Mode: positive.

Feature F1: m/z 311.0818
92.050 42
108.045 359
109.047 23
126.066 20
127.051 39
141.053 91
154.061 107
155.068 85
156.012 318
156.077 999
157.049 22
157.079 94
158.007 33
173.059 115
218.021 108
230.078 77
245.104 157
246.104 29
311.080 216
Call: Fragment formulas: 156.077 C6H10N3O2+, 108.045 C6H6NO+. Likely Sulfadimethoxine, COc1cc(NS(=O)(=O)c2ccc(N)cc2)nc(OC)n1 (C12H14N4O4S, [M+H]+). (p = 0.78). Elutes at 4.7 min.
Possible structures for C12H14N4O4S [M+H]+ (probability): Sulfadimethoxine, COc1cc(NS(=O)(=O)c2ccc(N)cc2)nc(OC)n1: 0.78; sulphamoprine, COc1cc(OC)nc(NS(=O)(=O)c2ccc(N)cc2)n1: 0.09; Sulfadoxine, COc1ncnc(NS(=O)(=O)c2ccc(N)cc2)c1OC: 0.05; something else: 0.08

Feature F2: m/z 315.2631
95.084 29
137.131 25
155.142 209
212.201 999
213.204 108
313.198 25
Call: Fragment formulas: 212.201 C13H26NO+, 155.142 C10H19O+. Tentatively 2-[3-(decanoylamino)propyl-dimethylazaniumyl]acetate, CCCCCCCCCC(=O)NCCC[N+](C)(C)CC(=O)[O-] (C17H34N2O3, [M+H]+). (p = 0.54). Elutes at 5.4 min.
Possible structures for C17H34N2O3 [M+H]+ (probability): 2-[3-(decanoylamino)propyl-dimethylazaniumyl]acetate, CCCCCCCCCC(=O)NCCC[N+](C)(C)CC(=O)[O-]: 0.54; something else: 0.46

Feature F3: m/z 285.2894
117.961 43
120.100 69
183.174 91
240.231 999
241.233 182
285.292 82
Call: Fragments: 240.231 C15H30NO+, 183.174 C12H23O+. C17H37N2O+; most likely C17H36N2O as [M+H]+. No structure assigned. (p = 0.78). Elutes at 6.2 min.
Possible structures for C17H36N2O [M+H]+ (probability): N-[3-(Dimethylamino)propyl]dodecanamide, CCCCCCCCCCCC(=O)NCCCN(C)C: 0.46; N-[2-(dimethylamino)ethyl]tridecanamide, CCCCCCCCCCCCC(=O)NCCN(C)C: 0.10; N-[3-(ethylamino)propyl]dodecanamide, CCCCCCCCCCCC(=O)NCCCNCC: 0.05; something else: 0.39

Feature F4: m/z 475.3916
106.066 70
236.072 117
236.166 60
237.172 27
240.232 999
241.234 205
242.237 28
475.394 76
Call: Ranked ion formulas (unconfirmed): C29H51N2O3+, score 0.14. Small ions: 106.066 C7H8N+. Elutes at 6.8 min.

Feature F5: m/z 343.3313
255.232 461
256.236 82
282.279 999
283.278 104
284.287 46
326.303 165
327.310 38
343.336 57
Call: Peaks explained: 326.303 C20H40NO2+, 282.279 C18H36NO+, 255.232 C16H31O2+. C20H43N2O2+; most likely C20H42N2O2 as [M+H]+. No structure assigned. (p = 0.98). Elutes at 7.5 min.
Possible structures for C20H42N2O2 [M+H]+ (probability): N-[2-(2-hydroxyethylamino)ethyl]hexadecanamide, CCCCCCCCCCCCCCCC(=O)NCCNCCO: 0.30; CCCCCCCCCCCCCCCC(=O)N(CCN)CCO (in silico): 0.09; something else: 0.61

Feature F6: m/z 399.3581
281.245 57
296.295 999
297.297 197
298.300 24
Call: Peaks explained: 296.295 C19H38NO+, 281.245 C18H33O2+. Likely pendecamaine, CCCCCCCCCCCCCCCC(=O)NCCC[N+](C)(C)CC(=O)[O-] or a close isomer (C23H46N2O3, [M+H]+). (p = 0.80). Elutes at 7.7 min.
Possible structures for C23H46N2O3 [M+H]+ (probability): pendecamaine, CCCCCCCCCCCCCCCC(=O)NCCC[N+](C)(C)CC(=O)[O-]: 0.80; something else: 0.20

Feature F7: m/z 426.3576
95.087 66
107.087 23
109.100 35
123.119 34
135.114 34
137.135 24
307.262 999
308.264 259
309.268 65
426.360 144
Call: Ranked ion formulas (unconfirmed): C25H48NO4+, score 0.46. Small ions: 95.087 C7H11+. Elutes at 7.8 min.

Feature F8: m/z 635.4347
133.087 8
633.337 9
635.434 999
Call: Best ion formula, uncertain: C33H63O11+. Another ion of the same compound would help confirm this. Elutes at 8.2 min.

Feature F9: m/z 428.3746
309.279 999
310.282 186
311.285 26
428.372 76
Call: Tentatively CCCCCCCCC=CCCCCCCCC(=O)OCC[N+](C)(CCO)CCO or a related isomer (C25H50NO4, [M]+). (p = 0.59). Elutes at 8.3 min.
Possible structures for C25H50NO4 [M]+ (probability): CCCCCCCCC=CCCCCCCCC(=O)OCC[N+](C)(CCO)CCO: 0.59; something else: 0.41

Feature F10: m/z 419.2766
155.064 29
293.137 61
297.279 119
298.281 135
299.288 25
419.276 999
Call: Best ion formula, uncertain: C23H40NaO5+. Another ion of the same compound would help confirm this. Elutes at 8.5 min.

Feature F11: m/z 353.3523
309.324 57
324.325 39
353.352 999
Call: Peaks explained: 324.325 C21H42NO+, 309.324 C20H41N2+. Best ion formula, uncertain: C22H45N2O+. (p = 0.69). Elutes at 8.5 min.
Possible structures (probability): 2-(2-heptadecyl-4,5-dihydroimidazol-1-yl)ethanol, CCCCCCCCCCCCCCCCCC1=NCCN1CCO as [M+H]+: 0.39; 1-(2-heptadecyl-4,5-dihydroimidazol-1-yl)ethanol, CCCCCCCCCCCCCCCCCC1=NCCN1C(C)O as [M+H]+: 0.07; CCCCCCCCCCCCCCCC1=NCC[N+]1(CC)CCO as [M]+: 0.04; something else: 0.50

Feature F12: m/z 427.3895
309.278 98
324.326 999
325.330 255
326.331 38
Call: Fragments: 324.326 C21H42NO+, 309.278 C20H37O2+. Tentatively carboxymethyl-dimethyl-[3-(octadecanoylamino)propyl]azanium, CCCCCCCCCCCCCCCCCC(=O)NCCC[N+](C)(C)CC(=O)[O-] or a related isomer (C25H50N2O3, [M+H]+). (p = 0.69). Elutes at 8.5 min.
Possible structures for C25H50N2O3 [M+H]+ (probability): carboxymethyl-dimethyl-[3-(octadecanoylamino)propyl]azanium, CCCCCCCCCCCCCCCCCC(=O)NCCC[N+](C)(C)CC(=O)[O-]: 0.69; CC(C)CCCCCCCCCCCCCCC(=O)NCCC[N+](C)(C)CC(=O)[O-]: 0.06; something else: 0.25

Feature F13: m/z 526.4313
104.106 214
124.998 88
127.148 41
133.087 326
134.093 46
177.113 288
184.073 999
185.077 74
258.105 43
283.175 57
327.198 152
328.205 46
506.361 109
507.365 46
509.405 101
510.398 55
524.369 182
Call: Precursor loses NH3 to 509.405. Small ions: 104.106 C5H14NO+. Possible markers: 104.106 (choline). Elutes at 8.6 min.

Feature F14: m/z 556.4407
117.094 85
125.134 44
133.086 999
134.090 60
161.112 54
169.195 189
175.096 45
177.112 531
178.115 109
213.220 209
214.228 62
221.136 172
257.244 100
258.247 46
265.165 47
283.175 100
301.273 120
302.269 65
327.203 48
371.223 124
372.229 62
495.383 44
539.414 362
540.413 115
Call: Peaks explained: 539.414 C28H59O9+, 213.220 C14H29O+, 133.086 C6H13O3+. Tentatively Octaethylene glycol monododecyl ether, CCCCCCCCCCCCOCCOCCOCCOCCOCCOCCOCCOCCO or a related isomer (C28H58O9, [M+NH4]+). (p = 0.60). Elutes at 8.6 min.
Possible structures for C28H58O9 [M+NH4]+ (probability): Octaethylene glycol monododecyl ether, CCCCCCCCCCCCOCCOCCOCCOCCOCCOCCOCCOCCO: 0.60; something else: 0.40

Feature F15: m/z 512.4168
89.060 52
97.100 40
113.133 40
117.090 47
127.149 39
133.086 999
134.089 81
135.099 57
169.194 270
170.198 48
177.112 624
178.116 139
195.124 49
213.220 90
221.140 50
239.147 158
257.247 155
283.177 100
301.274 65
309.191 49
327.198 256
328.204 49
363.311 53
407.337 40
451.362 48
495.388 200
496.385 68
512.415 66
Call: Main product ions: 169.194 C12H25+, 133.086 C6H13O3+. Tentatively Dodecylheptaglycol, CCCCCCCCCCCCOCCOCCOCCOCCOCCOCCOCCO or a related isomer (C26H54O8, [M+NH4]+). (p = 0.64). Elutes at 8.7 min.
Possible structures for C26H54O8 [M+NH4]+ (probability): Dodecylheptaglycol, CCCCCCCCCCCCOCCOCCOCCOCCOCCOCCOCCO: 0.64; something else: 0.36

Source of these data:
Species named by the depositors: Homo sapiens
Mass spectrometer: maXis
Material: child mattress dust
Study: Mattress Dust
Tags: asthma
